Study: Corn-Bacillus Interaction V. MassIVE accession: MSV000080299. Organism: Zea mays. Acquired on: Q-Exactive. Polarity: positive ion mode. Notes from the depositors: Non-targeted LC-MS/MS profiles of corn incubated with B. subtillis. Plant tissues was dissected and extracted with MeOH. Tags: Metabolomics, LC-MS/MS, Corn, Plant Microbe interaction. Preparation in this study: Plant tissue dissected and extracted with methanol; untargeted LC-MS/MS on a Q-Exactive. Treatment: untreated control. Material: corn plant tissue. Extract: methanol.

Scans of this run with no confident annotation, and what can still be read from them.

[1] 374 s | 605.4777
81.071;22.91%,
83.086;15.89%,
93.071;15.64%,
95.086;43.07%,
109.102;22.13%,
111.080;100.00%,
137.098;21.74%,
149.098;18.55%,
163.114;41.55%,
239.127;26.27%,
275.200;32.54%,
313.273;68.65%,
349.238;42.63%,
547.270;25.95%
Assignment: Best ion formula, uncertain: C37H65O6+. This scan alone may not settle the call. Estimated probability 0.84.
Annotated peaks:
m/z 81.071 C6H9+
m/z 83.086 C6H11+
m/z 93.071 C7H9+
m/z 95.086 C7H11+
m/z 111.080 C7H11O+
m/z 239.127 C13H19O4+
m/z 275.200 C18H27O2+
m/z 313.273 C19H37O3+
m/z 349.238 C21H33O4+

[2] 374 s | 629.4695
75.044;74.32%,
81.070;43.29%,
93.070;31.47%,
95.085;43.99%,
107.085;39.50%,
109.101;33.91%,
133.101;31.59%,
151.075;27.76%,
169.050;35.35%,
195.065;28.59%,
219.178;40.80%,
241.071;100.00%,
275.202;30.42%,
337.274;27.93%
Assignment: Small ions: 133.101 C10H13+, 109.101 C8H13+, 107.085 C8H11+, 95.085 C7H11+, 93.070 C7H9+, 81.070 C6H9+, 75.044 C3H7O2+.

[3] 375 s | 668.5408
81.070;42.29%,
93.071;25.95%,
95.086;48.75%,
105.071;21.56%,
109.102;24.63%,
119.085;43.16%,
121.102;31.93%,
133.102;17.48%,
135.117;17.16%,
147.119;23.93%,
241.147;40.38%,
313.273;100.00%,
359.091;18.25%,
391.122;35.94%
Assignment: Small ions: 135.117 C10H15+, 133.102 C10H13+, 119.085 C9H11+, 105.071 C8H9+, 95.086 C7H11+, 81.070 C6H9+.

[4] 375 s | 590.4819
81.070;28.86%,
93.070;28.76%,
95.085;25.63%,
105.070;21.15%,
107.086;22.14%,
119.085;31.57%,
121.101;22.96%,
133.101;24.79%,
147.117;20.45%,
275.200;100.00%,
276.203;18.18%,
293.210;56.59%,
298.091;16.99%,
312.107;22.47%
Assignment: Best ion formula, uncertain: C36H64NO5+. This scan alone may not settle the call. Estimated probability 0.58.
Annotated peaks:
m/z 81.070 C6H9+
m/z 93.070 C7H9+
m/z 95.085 C7H11+
m/z 105.070 C8H9+
m/z 107.086 C8H11+
m/z 119.085 C9H11+
m/z 133.101 C10H13+
m/z 147.117 C11H15+
m/z 275.200 C18H27O2+
m/z 293.210 C18H29O3+

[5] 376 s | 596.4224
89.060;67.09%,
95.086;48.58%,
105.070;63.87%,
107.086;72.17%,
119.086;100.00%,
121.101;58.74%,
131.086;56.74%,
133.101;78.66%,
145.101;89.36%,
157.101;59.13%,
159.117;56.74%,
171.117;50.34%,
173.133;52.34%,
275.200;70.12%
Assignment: Small ions: 173.133 C13H17+, 171.117 C13H15+, 159.117 C12H15+, 157.101 C12H13+, 145.101 C11H13+, 133.101 C10H13+, 131.086 C10H11+, 119.086 C9H11+, 107.086 C8H11+, 105.070 C8H9+, 95.086 C7H11+, 89.060 C4H9O2+. Possible markers: 89.060 (polyethylene glycol unit).

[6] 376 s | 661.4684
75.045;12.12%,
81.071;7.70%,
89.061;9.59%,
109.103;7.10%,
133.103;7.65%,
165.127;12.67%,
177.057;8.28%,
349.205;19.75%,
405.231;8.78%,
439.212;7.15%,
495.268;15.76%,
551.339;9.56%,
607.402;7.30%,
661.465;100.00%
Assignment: Best ion formula, uncertain: C37H66NaO8+. This scan alone may not settle the call.

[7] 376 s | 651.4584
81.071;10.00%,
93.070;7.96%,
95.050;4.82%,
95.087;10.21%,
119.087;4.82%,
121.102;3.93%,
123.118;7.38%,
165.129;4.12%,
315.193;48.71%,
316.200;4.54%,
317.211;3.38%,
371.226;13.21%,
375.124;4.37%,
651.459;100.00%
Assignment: Small ions: 123.118 C9H15+, 95.087 C7H11+, 95.050 C6H7O+, 93.070 C7H9+, 81.071 C6H9+.

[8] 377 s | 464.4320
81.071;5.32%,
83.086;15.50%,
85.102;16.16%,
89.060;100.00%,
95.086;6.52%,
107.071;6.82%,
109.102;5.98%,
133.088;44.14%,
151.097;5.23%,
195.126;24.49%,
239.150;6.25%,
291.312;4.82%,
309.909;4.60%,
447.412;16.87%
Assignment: [M+NH4]+ of C26H54O5; a weak lead is 2-[2-[2-(2-octadecoxyethoxy)ethoxy]ethoxy]ethanol, CCCCCCCCCCCCCCCCCCOCCOCCOCCOCCO or something close to it. Class: Organooxygen compounds. Estimated probability 0.67.
Chance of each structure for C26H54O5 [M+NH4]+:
2-[2-[2-(2-octadecoxyethoxy)ethoxy]ethoxy]ethanol, CCCCCCCCCCCCCCCCCCOCCOCCOCCOCCO: 0.67
other: 0.33
Annotated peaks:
m/z 81.071 C6H9+
m/z 83.086 C6H11+
m/z 85.102 C6H13+
m/z 95.086 C7H11+
m/z 107.071 C4H11O3+
m/z 109.102 C8H13+
m/z 151.097 C6H15O4+

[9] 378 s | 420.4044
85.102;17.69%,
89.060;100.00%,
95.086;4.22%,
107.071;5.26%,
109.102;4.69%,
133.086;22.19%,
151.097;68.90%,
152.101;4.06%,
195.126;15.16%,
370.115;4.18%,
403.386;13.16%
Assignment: [M+NH4]+ of C24H50O4; a weak lead is 2-[2-(2-octadecoxyethoxy)ethoxy]ethanol, CCCCCCCCCCCCCCCCCCOCCOCCOCCO or something close to it. Class: Organooxygen compounds. Estimated probability 0.64.
Chance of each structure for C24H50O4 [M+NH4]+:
2-[2-(2-octadecoxyethoxy)ethoxy]ethanol, CCCCCCCCCCCCCCCCCCOCCOCCOCCO: 0.64
CC(C)CCCCCCCCCCCCCCCOCCOCCOCCO (in silico): 0.03
other: 0.33
Annotated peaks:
m/z 85.102 C6H13+
m/z 95.086 C7H11+
m/z 107.071 C4H11O3+
m/z 109.102 C8H13+
m/z 151.097 C6H15O4+

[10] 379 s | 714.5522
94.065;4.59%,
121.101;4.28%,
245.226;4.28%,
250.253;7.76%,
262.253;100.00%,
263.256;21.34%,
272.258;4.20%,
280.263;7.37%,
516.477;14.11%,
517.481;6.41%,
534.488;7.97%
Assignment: A weak lead: HexCer 34:2;O3, C40H75NO9, [M+H]+. Estimated probability 0.52.
Annotated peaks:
m/z 94.065 C6H8N+
m/z 245.226 C18H29+
m/z 250.253 C17H32N+
m/z 262.253 C18H32N+
m/z 272.258 C16H34NO2+
m/z 280.263 C18H34NO+
m/z 516.477 C34H62NO2+
m/z 534.488 C34H64NO3+

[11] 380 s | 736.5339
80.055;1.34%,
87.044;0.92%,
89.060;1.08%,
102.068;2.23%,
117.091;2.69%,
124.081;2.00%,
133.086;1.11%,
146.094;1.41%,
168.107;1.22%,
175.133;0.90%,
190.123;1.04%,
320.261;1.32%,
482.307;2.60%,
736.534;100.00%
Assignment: A weak lead: HexCer 34:2;O3, C40H75NO9, [M+Na]+. Estimated probability 0.79.
Annotated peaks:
m/z 87.044 C4H7O2+
m/z 117.091 C6H13O2+
m/z 146.094 C8H13NNa+
m/z 175.133 C9H19O3+
m/z 190.123 C12H16NO+
m/z 482.307 C24H45NNaO7+
m/z 736.534 precursor

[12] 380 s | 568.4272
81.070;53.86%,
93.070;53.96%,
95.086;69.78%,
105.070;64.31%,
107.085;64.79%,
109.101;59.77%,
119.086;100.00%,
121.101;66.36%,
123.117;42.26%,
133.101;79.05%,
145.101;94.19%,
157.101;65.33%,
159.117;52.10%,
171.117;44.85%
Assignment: Small ions: 171.117 C13H15+, 159.117 C12H15+, 157.101 C12H13+, 145.101 C11H13+, 133.101 C10H13+, 123.117 C9H15+, 119.086 C9H11+, 109.101 C8H13+, 107.085 C8H11+, 105.070 C8H9+, 95.086 C7H11+, 93.070 C7H9+, 81.070 C6H9+.

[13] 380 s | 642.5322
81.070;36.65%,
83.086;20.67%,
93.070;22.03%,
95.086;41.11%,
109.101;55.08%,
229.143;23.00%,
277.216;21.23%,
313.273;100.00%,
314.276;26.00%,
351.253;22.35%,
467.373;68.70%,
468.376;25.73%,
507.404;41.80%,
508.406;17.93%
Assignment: Best ion formula, uncertain: C37H72NO7+. Estimated probability 0.69.
Annotated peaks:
m/z 81.070 C6H9+
m/z 83.086 C6H11+
m/z 93.070 C7H9+
m/z 95.086 C7H11+
m/z 109.101 C8H13+
m/z 229.143 C12H21O4+
m/z 277.216 C18H29O2+
m/z 313.273 C19H37O3+
m/z 351.253 C21H35O4+
m/z 467.373 C28H51O5+

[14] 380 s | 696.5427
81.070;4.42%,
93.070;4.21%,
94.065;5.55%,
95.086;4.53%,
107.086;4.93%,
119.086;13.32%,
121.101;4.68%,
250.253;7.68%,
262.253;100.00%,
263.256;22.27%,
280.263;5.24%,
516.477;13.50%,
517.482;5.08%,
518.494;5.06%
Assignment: A weak lead: HexCer 34:3;O2, C40H73NO8, [M+H]+. Estimated probability 0.54.
Annotated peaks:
m/z 81.070 C6H9+
m/z 93.070 C7H9+
m/z 94.065 C6H8N+
m/z 95.086 C7H11+
m/z 107.086 C8H11+
m/z 119.086 C9H11+
m/z 250.253 C17H32N+
m/z 262.253 C18H32N+
m/z 280.263 C18H34NO+
m/z 516.477 C34H62NO2+
m/z 518.494 C34H64NO2+

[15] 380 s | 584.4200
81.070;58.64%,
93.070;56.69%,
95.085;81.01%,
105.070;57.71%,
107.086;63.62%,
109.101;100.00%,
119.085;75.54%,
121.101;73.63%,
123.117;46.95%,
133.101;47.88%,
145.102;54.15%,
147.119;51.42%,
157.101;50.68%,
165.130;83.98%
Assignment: Small ions: 157.101 C12H13+, 145.102 C11H13+, 133.101 C10H13+, 123.117 C9H15+, 119.085 C9H11+, 109.101 C8H13+, 107.086 C8H11+, 105.070 C8H9+, 95.085 C7H11+, 93.070 C7H9+, 81.070 C6H9+.

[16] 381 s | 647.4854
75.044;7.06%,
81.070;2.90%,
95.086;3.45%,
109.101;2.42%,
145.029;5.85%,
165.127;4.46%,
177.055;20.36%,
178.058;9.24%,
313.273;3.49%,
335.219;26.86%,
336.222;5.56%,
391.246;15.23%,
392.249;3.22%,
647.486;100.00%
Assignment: Likely formula C37H68O7 ([M+Na]+, ion C37H68NaO7+). Estimated probability 0.74.
Annotated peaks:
m/z 75.044 C3H7O2+
m/z 81.070 C6H9+
m/z 95.086 C7H11+
m/z 109.101 C8H13+
m/z 145.029 C9H5O2+
m/z 165.127 C11H17O+
m/z 177.055 C10H9O3+
m/z 313.273 C19H37O3+
m/z 335.219 C18H32NaO4+
m/z 391.246 C21H36NaO5+
m/z 647.486 precursor

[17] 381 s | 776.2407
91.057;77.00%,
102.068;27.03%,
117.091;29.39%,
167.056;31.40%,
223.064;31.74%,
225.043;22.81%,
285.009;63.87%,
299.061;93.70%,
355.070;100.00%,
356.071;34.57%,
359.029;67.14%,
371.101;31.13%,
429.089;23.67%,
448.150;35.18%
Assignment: Reads as siloxane background ion. Estimated probability 0.95.

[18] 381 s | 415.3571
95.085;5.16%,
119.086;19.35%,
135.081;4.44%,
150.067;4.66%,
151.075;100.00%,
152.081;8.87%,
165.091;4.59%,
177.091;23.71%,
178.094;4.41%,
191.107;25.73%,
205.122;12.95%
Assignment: Ion formula C28H47O2+; adduct and structure open. This scan alone may not settle the call. Estimated probability 0.96.
Chance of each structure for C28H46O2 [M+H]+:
CC(C)=CCCC(C)CCCC(C)CCCC1(C)CCc2cc(O)c(C)c(C)c2O1: 0.15
CC(=CCCC(C)CCCC1(C)CCc2c(C)c(O)cc(C)c2O1)CCCC(C)C: 0.07
CC(=CCC1=CC(=O)C(C)=C(C)C1=O)CCCC(C)CCCC(C)CCCC(C)C: 0.06
other: 0.72
Annotated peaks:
m/z 95.085 C7H11+
m/z 119.086 C9H11+
m/z 135.081 C9H11O+
m/z 151.075 C9H11O2+
m/z 165.091 C10H13O2+
m/z 177.091 C11H13O2+
m/z 191.107 C12H15O2+
m/z 205.122 C13H17O2+

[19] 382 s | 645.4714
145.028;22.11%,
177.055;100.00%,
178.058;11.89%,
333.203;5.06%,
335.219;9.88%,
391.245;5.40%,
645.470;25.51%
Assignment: Best ion formula, uncertain: C39H65O7+. This scan alone may not settle the call. Estimated probability 0.82.
Chance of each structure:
COc1cc(C=CC(=O)OCCCCCCCCCCCCCCCCCCCCCCCCCC(=O)OCC(O)CO)ccc1O as [M+H-H2O]+: 0.20
COc1cc(C=CC(=O)OCC2COC(=O)CCCCCCCCCCCCCCCCCCCCCCCCCO2)ccc1O as [M+H]+ (in silico): 0.08
other: 0.72
Annotated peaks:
m/z 145.028 C9H5O2+
m/z 177.055 C10H9O3+
m/z 645.470 precursor

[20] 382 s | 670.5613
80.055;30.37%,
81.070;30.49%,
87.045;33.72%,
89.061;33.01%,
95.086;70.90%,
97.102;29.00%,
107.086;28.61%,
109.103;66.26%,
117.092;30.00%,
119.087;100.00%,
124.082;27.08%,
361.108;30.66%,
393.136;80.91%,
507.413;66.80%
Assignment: Best ion formula, uncertain: C39H76NO7+. Estimated probability 0.83.
Annotated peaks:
m/z 81.070 C6H9+
m/z 87.045 C4H7O2+
m/z 95.086 C7H11+
m/z 97.102 C7H13+
m/z 107.086 C8H11+

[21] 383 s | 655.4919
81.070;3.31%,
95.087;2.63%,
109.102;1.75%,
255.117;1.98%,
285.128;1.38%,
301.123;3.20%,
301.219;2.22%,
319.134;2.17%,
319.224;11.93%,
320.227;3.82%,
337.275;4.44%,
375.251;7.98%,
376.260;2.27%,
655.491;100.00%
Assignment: Best ion formula, uncertain: C39H68NaO6+. Estimated probability 0.58.
Annotated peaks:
m/z 81.070 C6H9+
m/z 95.087 C7H11+
m/z 319.224 C18H32NaO3+
m/z 337.275 C21H37O3+
m/z 655.491 precursor

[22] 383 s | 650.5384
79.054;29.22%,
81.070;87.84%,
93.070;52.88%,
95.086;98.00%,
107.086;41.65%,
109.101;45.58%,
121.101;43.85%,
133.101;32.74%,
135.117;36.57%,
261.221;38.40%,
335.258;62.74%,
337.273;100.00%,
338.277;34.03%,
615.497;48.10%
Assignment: Best ion formula, uncertain: C39H72NO6+.
Annotated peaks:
m/z 79.054 C6H7+
m/z 81.070 C6H9+
m/z 93.070 C7H9+
m/z 95.086 C7H11+
m/z 107.086 C8H11+
m/z 109.101 C8H13+
m/z 133.101 C10H13+
m/z 135.117 C10H15+
m/z 261.221 C18H29O+
m/z 335.258 C21H35O3+
m/z 337.273 C21H37O3+
m/z 615.497 C39H67O5+ (loss of H2O + NH3)

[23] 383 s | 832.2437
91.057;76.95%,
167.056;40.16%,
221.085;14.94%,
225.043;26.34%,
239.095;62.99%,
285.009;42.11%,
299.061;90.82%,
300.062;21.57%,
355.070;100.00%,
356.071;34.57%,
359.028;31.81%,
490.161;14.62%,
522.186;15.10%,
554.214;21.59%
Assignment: Reads as siloxane background ion. Estimated probability 0.95.

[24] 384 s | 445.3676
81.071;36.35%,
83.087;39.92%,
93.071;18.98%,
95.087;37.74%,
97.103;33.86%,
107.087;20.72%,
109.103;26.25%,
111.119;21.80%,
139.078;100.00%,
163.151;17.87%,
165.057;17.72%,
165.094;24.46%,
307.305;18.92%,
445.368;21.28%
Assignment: Best ion formula, uncertain: C29H49O3+. Another ion of the same compound would help confirm this. Much of the strong signal is not assigned to this ion.

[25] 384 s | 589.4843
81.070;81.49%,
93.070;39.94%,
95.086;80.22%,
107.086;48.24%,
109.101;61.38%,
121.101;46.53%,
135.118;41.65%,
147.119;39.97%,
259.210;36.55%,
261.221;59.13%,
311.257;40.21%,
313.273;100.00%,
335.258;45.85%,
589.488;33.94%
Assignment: Small ions: 109.101 C8H13+, 107.086 C8H11+, 95.086 C7H11+, 93.070 C7H9+, 81.070 C6H9+.

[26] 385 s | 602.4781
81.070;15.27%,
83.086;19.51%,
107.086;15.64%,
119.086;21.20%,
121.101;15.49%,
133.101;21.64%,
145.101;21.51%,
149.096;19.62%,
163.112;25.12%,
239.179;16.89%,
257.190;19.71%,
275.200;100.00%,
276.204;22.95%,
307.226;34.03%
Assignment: Best ion formula, uncertain: C37H64NO5+. Estimated probability 0.56.
Annotated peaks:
m/z 81.070 C6H9+
m/z 83.086 C6H11+
m/z 107.086 C8H11+
m/z 119.086 C9H11+
m/z 133.101 C10H13+
m/z 145.101 C11H13+
m/z 149.096 C10H13O+
m/z 163.112 C11H15O+
m/z 239.179 C18H23+
m/z 257.190 C18H25O+
m/z 275.200 C18H27O2+
m/z 307.226 C19H31O3+

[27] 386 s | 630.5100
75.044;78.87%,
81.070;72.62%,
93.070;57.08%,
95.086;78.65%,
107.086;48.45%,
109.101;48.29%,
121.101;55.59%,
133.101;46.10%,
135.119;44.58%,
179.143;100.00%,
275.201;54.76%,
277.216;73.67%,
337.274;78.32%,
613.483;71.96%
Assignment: Best ion formula, uncertain: C39H68NO5+. Another ion of the same compound would help confirm this. Estimated probability 0.83.
Annotated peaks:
m/z 75.044 C3H7O2+
m/z 81.070 C6H9+
m/z 93.070 C7H9+
m/z 95.086 C7H11+
m/z 107.086 C8H11+
m/z 109.101 C8H13+
m/z 133.101 C10H13+
m/z 179.143 C12H19O+
m/z 275.201 C18H27O2+
m/z 277.216 C18H29O2+
m/z 337.274 C21H37O3+
m/z 613.483 C39H65O5+ (loss of NH3)

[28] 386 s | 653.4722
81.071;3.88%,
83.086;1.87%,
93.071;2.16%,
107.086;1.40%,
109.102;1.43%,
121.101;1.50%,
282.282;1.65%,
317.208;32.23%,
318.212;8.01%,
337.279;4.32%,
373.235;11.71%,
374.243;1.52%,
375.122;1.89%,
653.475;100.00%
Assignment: Likely formula C39H66O6 ([M+Na]+, ion C39H66NaO6+). Estimated probability 0.75.
Annotated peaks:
m/z 81.071 C6H9+
m/z 83.086 C6H11+
m/z 93.071 C7H9+
m/z 107.086 C8H11+
m/z 109.102 C8H13+
m/z 317.208 C18H30NaO3+
m/z 653.475 precursor

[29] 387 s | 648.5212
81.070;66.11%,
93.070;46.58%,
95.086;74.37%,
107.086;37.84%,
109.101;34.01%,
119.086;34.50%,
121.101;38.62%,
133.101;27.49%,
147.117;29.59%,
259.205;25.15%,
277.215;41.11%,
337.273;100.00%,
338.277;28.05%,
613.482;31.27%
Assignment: Best ion formula, uncertain: C39H70NO6+.
Annotated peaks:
m/z 81.070 C6H9+
m/z 93.070 C7H9+
m/z 95.086 C7H11+
m/z 107.086 C8H11+
m/z 109.101 C8H13+
m/z 119.086 C9H11+
m/z 133.101 C10H13+
m/z 147.117 C11H15+
m/z 259.205 C18H27O+
m/z 277.215 C18H29O2+
m/z 337.273 C21H37O3+
m/z 613.482 C39H65O5+ (loss of H2O + NH3)
